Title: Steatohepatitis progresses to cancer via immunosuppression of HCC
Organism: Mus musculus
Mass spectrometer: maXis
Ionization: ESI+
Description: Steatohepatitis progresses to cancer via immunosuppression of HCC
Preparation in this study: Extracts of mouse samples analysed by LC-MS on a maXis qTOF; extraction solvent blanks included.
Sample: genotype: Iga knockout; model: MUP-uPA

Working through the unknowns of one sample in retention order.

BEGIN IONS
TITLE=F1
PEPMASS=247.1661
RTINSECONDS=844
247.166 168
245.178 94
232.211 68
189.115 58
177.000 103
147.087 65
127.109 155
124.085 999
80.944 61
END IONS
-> Tentative composition C12H19N6+. This scan alone may not settle the call. Much of the strong signal is not assigned to this ion.

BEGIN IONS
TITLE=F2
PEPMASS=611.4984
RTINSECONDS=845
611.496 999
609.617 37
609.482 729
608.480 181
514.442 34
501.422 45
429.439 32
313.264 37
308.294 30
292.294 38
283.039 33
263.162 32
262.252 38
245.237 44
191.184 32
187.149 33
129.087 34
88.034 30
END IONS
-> Tentative composition C38H68NaO4+. Another ion of the same compound would help confirm this.

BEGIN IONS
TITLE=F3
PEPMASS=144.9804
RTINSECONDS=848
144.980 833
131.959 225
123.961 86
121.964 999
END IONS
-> Likely inorganic or metal-containing ion. (p = 0.80)

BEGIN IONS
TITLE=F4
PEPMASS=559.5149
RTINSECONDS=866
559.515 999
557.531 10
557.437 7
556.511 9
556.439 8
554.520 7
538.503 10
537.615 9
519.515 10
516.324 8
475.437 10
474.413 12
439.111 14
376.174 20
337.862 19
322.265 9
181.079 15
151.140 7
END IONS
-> Composition C34H68N2NaO2+; not identified further. Another ion of the same compound would help confirm this.

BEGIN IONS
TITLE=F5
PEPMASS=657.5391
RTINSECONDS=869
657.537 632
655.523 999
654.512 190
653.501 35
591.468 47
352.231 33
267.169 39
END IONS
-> Likely inorganic or metal-containing ion. (p = 0.80)

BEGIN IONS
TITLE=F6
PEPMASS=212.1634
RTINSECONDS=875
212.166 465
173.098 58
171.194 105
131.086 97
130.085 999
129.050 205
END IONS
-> Composition C12H22NO2+; not identified further. This scan alone may not settle the call. Much of the strong signal is not assigned to this ion.

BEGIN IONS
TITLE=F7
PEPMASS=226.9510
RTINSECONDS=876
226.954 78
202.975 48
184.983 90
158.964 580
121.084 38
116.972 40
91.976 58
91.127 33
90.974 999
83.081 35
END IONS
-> Likely inorganic or metal-containing ion. (p = 0.80)

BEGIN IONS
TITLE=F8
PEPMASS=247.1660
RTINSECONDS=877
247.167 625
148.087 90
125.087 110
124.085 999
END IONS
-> Tentative composition C12H19N6+. This scan alone may not settle the call. Much of the strong signal is not assigned to this ion.
